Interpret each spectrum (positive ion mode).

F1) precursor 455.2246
  (455.224 1000) [precursor]
  (409.255 15)
  (268.122 20)
  (267.120 140) [C12H20NaO5+]
  (245.138 42) [C12H21O5+]
  (212.097 13)
  (211.094 208) [C9H16NaO4+]
  (209.116 11) [C10H18NaO3+]
  (189.112 62) [C9H17O4+]
  (183.101 13) [C10H15O3+]
  (171.101 17) [C9H15O3+]
  (165.091 17) [C10H13O2+]
  (153.091 15) [C9H13O2+]
  (149.096 16) [C10H13O+]
  (147.080 12) [C10H11O+]
  (143.106 13) [C8H15O2+]
  (139.075 12) [C8H11O2+]
  (135.080 16)
  (127.075 13) [C7H11O2+]
  (125.096 77)
  (123.080 15)
  (119.085 10) [C9H11+]
  (111.080 13) [C7H11O+]
  (109.101 15) [C8H13+]
  (109.065 17) [C7H9O+]
  (107.086 27) [C8H11+]
  (99.044 18) [C5H7O2+]
  (97.101 34) [C7H13+]
  (97.065 13) [C6H9O+]
  (95.085 16) [C7H11+]
  (95.049 12) [C6H7O+]
  (93.070 14) [C7H9+]
  (83.085 15) [C6H11+]
  (81.070 14) [C6H9+]
  (67.054 13) [C5H7+]
  (55.055 13) [C4H7+]
Assignment: Tentative composition C21H36NaO9+. Eluted at 3.0 min.

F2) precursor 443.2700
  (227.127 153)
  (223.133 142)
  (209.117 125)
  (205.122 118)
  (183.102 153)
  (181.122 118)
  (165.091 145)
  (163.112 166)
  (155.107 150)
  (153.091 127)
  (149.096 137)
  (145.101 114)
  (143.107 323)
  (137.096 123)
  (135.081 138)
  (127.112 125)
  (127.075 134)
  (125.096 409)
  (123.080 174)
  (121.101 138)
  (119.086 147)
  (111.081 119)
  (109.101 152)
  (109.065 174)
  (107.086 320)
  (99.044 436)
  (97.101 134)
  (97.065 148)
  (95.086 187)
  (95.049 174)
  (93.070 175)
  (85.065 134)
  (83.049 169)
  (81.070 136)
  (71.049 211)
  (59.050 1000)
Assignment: Low-mass fragments fit 145.101 C11H13+, 119.086 C9H11+, 109.101 C8H13+, 107.086 C8H11+, 97.101 C7H13+, 95.086 C7H11+, 93.070 C7H9+, 81.070 C6H9+, 71.049 C4H7O+, 59.050 C3H7O+. Eluted at 3.0 min.

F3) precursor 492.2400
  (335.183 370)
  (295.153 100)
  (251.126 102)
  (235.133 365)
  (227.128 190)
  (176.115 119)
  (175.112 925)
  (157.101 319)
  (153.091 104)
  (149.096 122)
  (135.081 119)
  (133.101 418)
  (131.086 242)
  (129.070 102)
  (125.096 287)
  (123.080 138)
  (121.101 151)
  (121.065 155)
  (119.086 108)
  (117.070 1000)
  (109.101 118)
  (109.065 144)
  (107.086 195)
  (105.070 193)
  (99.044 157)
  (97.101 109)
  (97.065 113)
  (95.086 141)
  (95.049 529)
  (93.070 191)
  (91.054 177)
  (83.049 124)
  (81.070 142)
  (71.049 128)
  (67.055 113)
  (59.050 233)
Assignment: Low-mass fragments fit 157.101 C12H13+, 133.101 C10H13+, 131.086 C10H11+, 129.070 C10H9+, 119.086 C9H11+, 117.070 C9H9+, 109.101 C8H13+, 107.086 C8H11+, 105.070 C8H9+, 97.101 C7H13+, 95.086 C7H11+, 93.070 C7H9+, 91.054 C7H7+, 81.070 C6H9+, 71.049 C4H7O+, 67.055 C5H7+, 59.050 C3H7O+. Ranked ion formulas (unconfirmed): C26H38NO6S+ 0.31. Eluted at 3.0 min.

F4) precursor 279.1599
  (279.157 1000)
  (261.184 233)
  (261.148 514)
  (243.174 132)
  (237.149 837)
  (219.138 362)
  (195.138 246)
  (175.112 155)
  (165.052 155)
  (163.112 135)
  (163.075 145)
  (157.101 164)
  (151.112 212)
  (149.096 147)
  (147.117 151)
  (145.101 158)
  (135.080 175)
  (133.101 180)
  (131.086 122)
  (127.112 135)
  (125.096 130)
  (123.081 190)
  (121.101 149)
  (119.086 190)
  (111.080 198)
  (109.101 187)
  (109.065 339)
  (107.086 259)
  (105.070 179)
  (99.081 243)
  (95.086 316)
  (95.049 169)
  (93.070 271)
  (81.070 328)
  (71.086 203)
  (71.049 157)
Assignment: Mass differences fit C2H2O to 237.149, C2H4O2 to 219.138, C5H8O4 to 147.117, C6H10O4 to 133.101. Ranked ion formulas (unconfirmed): C16H23O4+ 0.89. Under C16H23O4+: peaks explained: 261.148 C16H21O3+, 237.149 C14H21O3+, 219.138 C14H19O2+, 195.138 C12H19O2+, 175.112 C12H15O+, 163.112 C11H15O+, 163.075 C10H11O2+, 157.101 C12H13+, 151.112 C10H15O+, 149.096 C10H13O+, 147.117 C11H15+, 145.101 C11H13+, 133.101 C10H13+, 131.086 C10H11+, 127.112 C8H15O+, 119.086 C9H11+, 111.080 C7H11O+, 109.101 C8H13+, 109.065 C7H9O+, 107.086 C8H11+, 105.070 C8H9+, 99.081 C6H11O+, 95.086 C7H11+, 95.049 C6H7O+, 93.070 C7H9+, 81.070 C6H9+, 71.086 C5H11+, 71.049 C4H7O+. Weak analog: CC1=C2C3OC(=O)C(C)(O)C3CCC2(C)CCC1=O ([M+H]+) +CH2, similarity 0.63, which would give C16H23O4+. Eluted at 3.0 min.

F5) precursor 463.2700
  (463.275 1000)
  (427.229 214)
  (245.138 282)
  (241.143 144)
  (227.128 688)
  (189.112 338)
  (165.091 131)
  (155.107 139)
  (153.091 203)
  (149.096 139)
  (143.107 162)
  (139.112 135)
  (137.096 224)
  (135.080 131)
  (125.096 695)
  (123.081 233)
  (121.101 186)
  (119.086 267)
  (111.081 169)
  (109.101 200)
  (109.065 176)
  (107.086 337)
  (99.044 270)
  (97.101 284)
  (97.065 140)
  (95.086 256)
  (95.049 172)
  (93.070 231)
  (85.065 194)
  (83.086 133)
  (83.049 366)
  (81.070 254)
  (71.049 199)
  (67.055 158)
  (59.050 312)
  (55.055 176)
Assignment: Low-mass fragments fit 149.096 C10H13O+, 119.086 C9H11+, 109.101 C8H13+, 107.086 C8H11+, 97.101 C7H13+, 95.086 C7H11+, 93.070 C7H9+, 83.086 C6H11+, 81.070 C6H9+, 71.049 C4H7O+, 67.055 C5H7+, 59.050 C3H7O+, 55.055 C4H7+. Ranked ion formulas (unconfirmed): C26H39O7+ 0.42. Eluted at 3.0 min.

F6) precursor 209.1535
  (209.154 189) [precursor]
  (191.143 125) [C13H19O+ loss of H2O]
  (173.132 175) [C13H17+ loss of 2 H2O]
  (153.091 199) [C9H13O2+ loss of C4H8]
  (152.115 63)
  (151.112 552) [C10H15O+ loss of C3H6O]
  (149.133 140) [C11H17+ loss of C2H4O2]
  (149.096 78) [C10H13O+ loss of C3H8O]
  (145.101 60) [C11H13+ loss of C2H8O2]
  (139.039 204)
  (135.080 179)
  (134.104 48)
  (133.101 438) [C10H13+ loss of C3H8O2]
  (131.086 117) [C10H11+ loss of C3H10O2]
  (127.112 81) [C8H15O+ loss of C5H6O]
  (124.084 89)
  (123.117 72) [C9H15+ loss of C4H6O2]
  (123.080 1000)
  (121.101 130)
  (119.086 113) [C9H11+ loss of C4H10O2]
  (111.080 136) [C7H11O+ loss of C6H10O]
  (109.101 154) [C8H13+]
  (109.065 126) [C7H9O+]
  (107.086 177) [C8H11+]
  (105.070 97) [C8H9+]
  (99.080 72) [C6H11O+]
  (99.044 680) [C5H7O2+]
  (95.086 141) [C7H11+]
  (95.049 57) [C6H7O+]
  (93.070 206) [C7H9+]
  (85.065 133) [C5H9O+]
  (81.070 114) [C6H9+]
  (71.049 423) [C4H7O+]
  (69.070 48) [C5H9+]
  (69.034 63) [C4H5O+]
  (67.055 47) [C5H7+]
Assignment: C13H21O2+; most likely C13H20O2 as [M+H]+. No structure assigned. Eluted at 3.0 min.
Chance of each structure for C13H20O2 [M+H]+: CC(=O)C=CC12OC1(C)CCCC2(C)C, p=0.11 | 3,5,5-trimethyl-4-(3-oxobutyl)cyclohex-2-en-1-one, CC(=O)CCC1C(C)=CC(=O)CC1(C)C, p=0.09 | not listed, p=0.80

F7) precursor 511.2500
  (511.248 1000) [precursor]
  (323.146 95) [C15H24NaO6+]
  (267.120 367) [C12H20NaO5+]
  (209.081 58) [C11H13O4+]
  (183.101 74) [C10H15O3+]
  (167.070 69) [C9H11O3+]
  (165.091 78) [C10H13O2+]
  (163.112 63) [C11H15O+]
  (161.060 82) [C10H9O2+]
  (153.091 73) [C9H13O2+]
  (149.096 79) [C10H13O+]
  (143.107 81) [C8H15O2+]
  (137.096 57) [C9H13O+]
  (137.060 561) [C8H9O2+]
  (135.080 65)
  (133.101 62) [C10H13+]
  (127.112 57) [C8H15O+]
  (127.076 71) [C7H11O2+]
  (125.096 160)
  (123.080 89)
  (121.101 60)
  (121.065 67) [C8H9O+]
  (119.086 60) [C9H11+]
  (111.080 62) [C7H11O+]
  (109.101 87) [C8H13+]
  (109.065 86) [C7H9O+]
  (107.086 110) [C8H11+]
  (99.044 140) [C5H7O2+]
  (95.086 83) [C7H11+]
  (95.049 80) [C6H7O+]
  (93.070 78) [C7H9+]
  (85.065 61) [C5H9O+]
  (83.049 60) [C5H7O+]
  (81.070 80) [C6H9+]
  (71.050 67) [C4H7O+]
  (59.050 80) [C3H7O+]
Assignment: Tentative composition C24H40NaO10+. Eluted at 3.1 min.

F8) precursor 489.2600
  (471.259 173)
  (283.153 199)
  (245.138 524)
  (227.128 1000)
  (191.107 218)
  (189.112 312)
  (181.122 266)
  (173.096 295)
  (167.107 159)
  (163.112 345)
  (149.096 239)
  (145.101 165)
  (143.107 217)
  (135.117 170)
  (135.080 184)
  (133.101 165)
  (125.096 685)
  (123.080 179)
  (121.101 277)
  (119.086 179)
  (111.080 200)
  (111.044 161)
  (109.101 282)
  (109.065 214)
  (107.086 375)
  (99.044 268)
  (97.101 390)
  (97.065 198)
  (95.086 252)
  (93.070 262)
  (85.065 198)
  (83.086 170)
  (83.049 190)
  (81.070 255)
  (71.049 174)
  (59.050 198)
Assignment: Low-mass fragments fit 149.096 C10H13O+, 145.101 C11H13+, 135.117 C10H15+, 133.101 C10H13+, 119.086 C9H11+, 109.101 C8H13+, 107.086 C8H11+, 97.101 C7H13+, 95.086 C7H11+, 93.070 C7H9+, 83.086 C6H11+, 81.070 C6H9+, 71.049 C4H7O+, 59.050 C3H7O+. Ranked ion formulas (unconfirmed): C24H42O8P+ 0.29; C26H37N2O7+ 0.11. Eluted at 3.1 min.

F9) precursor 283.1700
  (265.181 48)
  (265.145 29)
  (247.169 33)
  (211.133 71)
  (205.123 35)
  (189.127 107) [C13H17O+ loss of C6H6O]
  (163.112 33)
  (147.080 76) [C10H11O+]
  (137.096 39)
  (133.065 72) [C9H9O+]
  (127.075 23)
  (125.096 33)
  (123.080 38)
  (121.101 31)
  (121.065 35)
  (119.086 36)
  (113.060 41) [C6H9O2+]
  (111.080 25)
  (109.101 43) [C8H13+]
  (109.065 28)
  (108.053 78)
  (107.085 38)
  (107.049 1000) [C7H7O+]
  (99.081 45) [C6H11O+]
  (99.044 61) [C5H7O2+]
  (97.065 26)
  (95.086 96) [C7H11+]
  (95.049 38)
  (93.070 48) [C7H9+]
  (85.065 28)
  (81.070 42) [C6H9+]
  (79.054 23)
  (71.086 31)
  (71.049 31)
  (69.034 53) [C4H5O+]
  (67.055 30)
Assignment: Tentative composition C19H23O2+. A better scan would help confirm this. Eluted at 3.1 min.

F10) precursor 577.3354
  (577.337 1000) [precursor]
  (245.138 266) [C12H21O5+]
  (229.143 278) [C12H21O4+]
  (227.128 444) [C12H19O4+]
  (213.112 154) [C11H17O4+]
  (189.112 288) [C9H17O4+]
  (175.097 147) [C8H15O4+]
  (173.118 134) [C9H17O3+]
  (155.107 128) [C9H15O2+]
  (153.091 145) [C9H13O2+]
  (151.075 142) [C9H11O2+]
  (143.107 157) [C8H15O2+]
  (141.091 141) [C8H13O2+]
  (139.076 149) [C8H11O2+]
  (137.060 149) [C8H9O2+]
  (125.096 575)
  (123.080 224)
  (119.086 129) [C9H11+]
  (111.080 250) [C7H11O+]
  (109.101 218) [C8H13+]
  (109.065 194) [C7H9O+]
  (107.085 299) [C8H11+]
  (99.044 148) [C5H7O2+]
  (97.101 345) [C7H13+]
  (97.065 151) [C6H9O+]
  (95.086 249) [C7H11+]
  (95.049 174) [C6H7O+]
  (93.070 197) [C7H9+]
  (83.086 256) [C6H11+]
  (83.049 199) [C5H7O+]
  (81.070 247) [C6H9+]
  (79.054 130) [C6H7+]
  (71.049 129) [C4H7O+]
  (67.055 203) [C5H7+]
  (59.050 252) [C3H7O+]
  (55.055 135) [C4H7+]
Assignment: Ion formula C32H49O9+; adduct and structure open. A better scan would help confirm this. Eluted at 3.1 min.

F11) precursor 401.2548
  (401.252 408) [precursor]
  (203.128 557) [C10H19O4+]
  (189.112 348) [C9H17O4+]
  (183.102 253) [C10H15O3+]
  (179.107 260) [C11H15O2+]
  (155.107 275) [C9H15O2+]
  (153.091 254) [C9H13O2+]
  (151.112 250) [C10H15O+]
  (149.096 243) [C10H13O+]
  (139.112 702) [C9H15O+]
  (137.096 277) [C9H13O+]
  (133.101 270) [C10H13+]
  (125.096 1000)
  (123.080 342)
  (121.101 714)
  (119.086 285) [C9H11+]
  (111.080 405) [C7H11O+]
  (109.101 470) [C8H13+]
  (109.065 252) [C7H9O+]
  (107.086 629) [C8H11+]
  (99.080 272) [C6H11O+]
  (99.044 458) [C5H7O2+]
  (97.101 834) [C7H13+]
  (97.065 379) [C6H9O+]
  (95.086 540) [C7H11+]
  (95.049 331) [C6H7O+]
  (93.070 583) [C7H9+]
  (85.065 254) [C5H9O+]
  (83.086 546) [C6H11+]
  (83.049 260) [C5H7O+]
  (81.070 662) [C6H9+]
  (79.054 451) [C6H7+]
  (71.049 280) [C4H7O+]
  (69.070 485) [C5H9+]
  (67.055 396) [C5H7+]
  (55.055 498) [C4H7+]
Assignment: C21H37O7+; most likely C21H36O7 as [M+H]+. No structure assigned. A better scan would help confirm this. Eluted at 3.1 min.

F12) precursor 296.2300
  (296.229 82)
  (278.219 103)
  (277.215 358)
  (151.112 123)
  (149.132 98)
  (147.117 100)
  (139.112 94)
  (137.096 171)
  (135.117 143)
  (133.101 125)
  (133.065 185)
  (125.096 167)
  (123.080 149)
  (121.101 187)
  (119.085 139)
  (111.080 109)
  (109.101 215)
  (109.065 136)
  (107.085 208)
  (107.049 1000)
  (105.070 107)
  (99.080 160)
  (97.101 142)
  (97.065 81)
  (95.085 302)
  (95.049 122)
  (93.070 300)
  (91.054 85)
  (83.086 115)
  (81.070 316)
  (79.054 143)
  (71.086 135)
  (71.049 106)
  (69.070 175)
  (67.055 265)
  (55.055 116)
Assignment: Ion formula C18H31O3+; adduct and structure open. What was isolated is the M+1 isotope of that ion. Eluted at 3.1 min.

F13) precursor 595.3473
  (595.348 1000) [precursor]
  (479.260 264) [C24H40NaO8+]
  (379.209 723) [C19H32NaO6+]
  (267.157 251) [C13H24NaO4+]
  (245.137 362)
  (227.128 562) [C12H19O4+]
  (213.112 246) [C11H17O4+]
  (193.121 357) [C10H18NaO2+]
  (189.112 453) [C9H17O4+]
  (165.090 294) [C10H13O2+]
  (153.091 233) [C9H13O2+]
  (151.076 340) [C9H11O2+]
  (149.096 271) [C10H13O+]
  (140.068 461)
  (137.096 234) [C9H13O+]
  (137.060 263) [C8H9O2+]
  (127.076 270) [C7H11O2+]
  (125.096 928)
  (123.080 302)
  (121.101 223)
  (119.085 229) [C9H11+]
  (111.080 282) [C7H11O+]
  (109.101 302) [C8H13+]
  (109.065 352) [C7H9O+]
  (107.086 406) [C8H11+]
  (99.080 250) [C6H11O+]
  (99.044 293) [C5H7O2+]
  (97.101 457) [C7H13+]
  (95.086 369) [C7H11+]
  (95.049 248) [C6H7O+]
  (93.070 338) [C7H9+]
  (83.086 395) [C6H11+]
  (83.049 227) [C5H7O+]
  (81.070 463) [C6H9+]
  (67.055 230) [C5H7+]
  (59.050 240) [C3H7O+]
Assignment: Tentative composition C30H52NaO10+. A better scan would help confirm this. Eluted at 3.1 min.

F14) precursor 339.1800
  (339.177 1000) [precursor]
  (321.205 137)
  (303.194 147)
  (230.147 121)
  (229.143 744) [C12H21O4+]
  (221.153 119) [C14H21O2+]
  (169.086 367) [C9H13O3+]
  (155.107 181) [C9H15O2+]
  (153.091 202) [C9H13O2+]
  (151.112 151) [C10H15O+]
  (151.075 181) [C9H11O2+]
  (149.096 152) [C10H13O+]
  (141.091 163) [C8H13O2+]
  (137.096 139) [C9H13O+]
  (135.080 184)
  (133.101 192) [C10H13+]
  (127.112 154) [C8H15O+]
  (125.096 254)
  (123.080 233)
  (121.101 149)
  (119.085 166) [C9H11+]
  (111.080 144) [C7H11O+]
  (109.101 323) [C8H13+]
  (109.065 208) [C7H9O+]
  (107.085 267) [C8H11+]
  (99.080 174) [C6H11O+]
  (99.044 225) [C5H7O2+]
  (97.065 164) [C6H9O+]
  (95.085 292) [C7H11+]
  (95.049 150) [C6H7O+]
  (93.070 228) [C7H9+]
  (85.065 144) [C5H9O+]
  (83.049 129) [C5H7O+]
  (81.070 243) [C6H9+]
  (71.049 163) [C4H7O+]
  (67.054 168) [C5H7+]
Assignment: Tentative composition C16H28NaO6+. This ion alone may not settle the call. Eluted at 3.1 min.

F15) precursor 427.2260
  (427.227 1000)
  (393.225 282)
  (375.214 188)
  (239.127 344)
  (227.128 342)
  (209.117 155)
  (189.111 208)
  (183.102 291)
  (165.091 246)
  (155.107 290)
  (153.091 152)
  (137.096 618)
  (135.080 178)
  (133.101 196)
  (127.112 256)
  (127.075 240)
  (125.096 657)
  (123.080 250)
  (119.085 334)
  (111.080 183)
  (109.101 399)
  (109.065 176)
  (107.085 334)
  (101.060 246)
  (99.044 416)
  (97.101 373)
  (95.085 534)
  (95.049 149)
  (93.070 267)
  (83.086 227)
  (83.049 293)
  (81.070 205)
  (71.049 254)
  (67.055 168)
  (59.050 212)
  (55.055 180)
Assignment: Low-mass fragments fit 133.101 C10H13+, 119.085 C9H11+, 109.101 C8H13+, 107.085 C8H11+, 97.101 C7H13+, 95.085 C7H11+, 93.070 C7H9+, 83.086 C6H11+, 81.070 C6H9+, 71.049 C4H7O+, 67.055 C5H7+, 59.050 C3H7O+, 55.055 C4H7+. Ranked ion formulas (unconfirmed): C21H35N2O5S+ 0.18. Eluted at 3.1 min.

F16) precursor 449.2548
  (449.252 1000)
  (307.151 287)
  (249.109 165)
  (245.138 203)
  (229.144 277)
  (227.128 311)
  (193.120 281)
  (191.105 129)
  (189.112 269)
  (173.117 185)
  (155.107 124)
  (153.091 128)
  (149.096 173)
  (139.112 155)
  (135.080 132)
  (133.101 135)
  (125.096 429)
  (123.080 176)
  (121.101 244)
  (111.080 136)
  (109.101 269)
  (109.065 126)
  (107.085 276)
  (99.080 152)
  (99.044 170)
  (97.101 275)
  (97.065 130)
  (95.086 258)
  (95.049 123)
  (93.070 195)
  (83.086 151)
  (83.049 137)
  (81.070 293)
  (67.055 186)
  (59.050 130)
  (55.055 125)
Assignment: Low-mass fragments fit 133.101 C10H13+, 109.101 C8H13+, 107.085 C8H11+, 97.101 C7H13+, 95.086 C7H11+, 93.070 C7H9+, 83.086 C6H11+, 81.070 C6H9+, 67.055 C5H7+, 59.050 C3H7O+, 55.055 C4H7+. Eluted at 3.1 min.

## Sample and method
Organism: Homo sapiens
Instrument: Q Exactive
Extract: ethanol-water (9:1)
Time: day 4
Method: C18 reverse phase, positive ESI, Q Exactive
Material: oral cavity swab
Keywords: SEED, untargeted metabolomics, fecal
MassIVE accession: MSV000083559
